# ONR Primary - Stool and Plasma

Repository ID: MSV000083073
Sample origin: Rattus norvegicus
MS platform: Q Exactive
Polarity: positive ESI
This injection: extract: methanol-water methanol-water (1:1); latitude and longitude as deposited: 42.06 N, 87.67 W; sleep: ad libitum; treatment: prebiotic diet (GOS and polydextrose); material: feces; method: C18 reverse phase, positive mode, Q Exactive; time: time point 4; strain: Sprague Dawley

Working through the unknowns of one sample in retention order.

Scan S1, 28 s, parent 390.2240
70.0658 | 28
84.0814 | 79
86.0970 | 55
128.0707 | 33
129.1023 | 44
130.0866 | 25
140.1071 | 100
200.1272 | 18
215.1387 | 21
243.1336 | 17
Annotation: Fragments with one fitting formula: 140.1071 C8H14NO+, 130.0866 C6H12NO2+, 129.1023 C6H13N2O+, 128.0707 C6H10NO2+, 86.0970 C5H12N+, 84.0814 C5H10N+, 70.0658 C4H8N+. Possible markers: 86.0970 (leucine or isoleucine immonium), 84.0814 (lysine or pipecolate immonium), 70.0658 (proline immonium). Candidate ion formulas, none certain: C17H32N3O7+ 0.10. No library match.

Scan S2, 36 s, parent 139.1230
70.0658 | 3 C4H8N+ (loss of C4H7N)
74.0971 | 29 C4H12N+ (loss of C4H3N)
83.0610 | 6 C4H7N2+ (loss of C4H8)
98.0605 | 20
109.0764 | 3 C6H9N2+ (loss of C2H6)
110.0843 | 10
114.0894 | 3
116.9660 | 9
121.0400 | 4
139.1230 | 100 precursor
Annotation: Best ion formula, uncertain: C8H15N2+.

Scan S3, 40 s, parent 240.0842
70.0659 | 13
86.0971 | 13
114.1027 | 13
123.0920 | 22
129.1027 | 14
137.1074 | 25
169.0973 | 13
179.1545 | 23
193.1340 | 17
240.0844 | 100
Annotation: Ion formula C9H15NNaO5+; adduct and structure open. This ion alone may not settle the call.

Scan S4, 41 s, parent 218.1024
60.0452 | 76 C2H6NO+
72.0816 | 20 C4H10N+
84.0450 | 44 C4H6NO+
86.0970 | 53 C5H12N+
102.0556 | 42 C4H8NO2+
130.0500 | 100 C5H8NO3+ (loss of C4H8O2)
132.1021 | 65 C6H14NO2+ (loss of C3H2O3)
148.0604 | 74 C5H10NO4+ (loss of C4H6O)
172.1331 | 81
173.1285 | 26
Annotation: [M+H]+ of C9H15NO5; a weak lead is 2-(butanoylamino)pentanedioic acid, CCCC(=O)NC(CCC(=O)O)C(=O)O or something close to it. Class: Carboxylic acids and derivatives.
Structure candidates for C9H15NO5 [M+H]+, most likely first: 0.34 2-(butanoylamino)pentanedioic acid, CCCC(=O)NC(CCC(=O)O)C(=O)O; 0.66 not listed

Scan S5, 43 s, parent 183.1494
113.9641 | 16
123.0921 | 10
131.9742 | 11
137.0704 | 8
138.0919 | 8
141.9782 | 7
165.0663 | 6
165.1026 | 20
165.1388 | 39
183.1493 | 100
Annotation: Best ion formula, uncertain: C10H19N2O+.

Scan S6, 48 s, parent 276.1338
83.0610 | 100 C4H7N2+
84.0450 | 20 C4H6NO+
86.0971 | 18 C5H12N+
120.0811 | 54 C8H10N+
132.1020 | 17 C6H14NO2+
138.0550 | 17 C7H8NO2+
166.0863 | 22 C9H12NO2+
230.1286 | 16 C13H16N3O+ (loss of CH2O2)
231.1119 | 16
276.1346 | 71 precursor
Annotation: [M+H-H2O]+ of C14H19N3O4; a weak lead is Gln-Phe, NC(=O)CCC(N)C(=O)NC(Cc1ccccc1)C(=O)O or something close to it. Class: Carboxylic acids and derivatives.
Structure candidates, most likely first: 0.53 Gln-Phe, NC(=O)CCC(N)C(=O)NC(Cc1ccccc1)C(=O)O as [M+H-H2O]+; 0.06 N#CCCC(N)C(=O)NC(Cc1ccccc1)C(=O)O as [M+H]+ (in silico); 0.41 not listed

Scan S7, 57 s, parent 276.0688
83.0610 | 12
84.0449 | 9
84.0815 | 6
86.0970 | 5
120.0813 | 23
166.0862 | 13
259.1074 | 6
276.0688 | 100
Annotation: Fragments with one fitting formula: 120.0813 C8H10N+, 84.0449 C4H6NO+. Possible markers: 120.0813 (phenylalanine immonium), 84.0449 (glutamate or glutamine fragment). No formula scored well. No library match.

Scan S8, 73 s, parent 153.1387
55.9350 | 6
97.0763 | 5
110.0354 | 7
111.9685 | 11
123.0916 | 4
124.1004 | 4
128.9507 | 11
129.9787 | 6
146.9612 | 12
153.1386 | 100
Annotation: Best ion formula, uncertain: C9H17N2+. This ion alone may not settle the call.
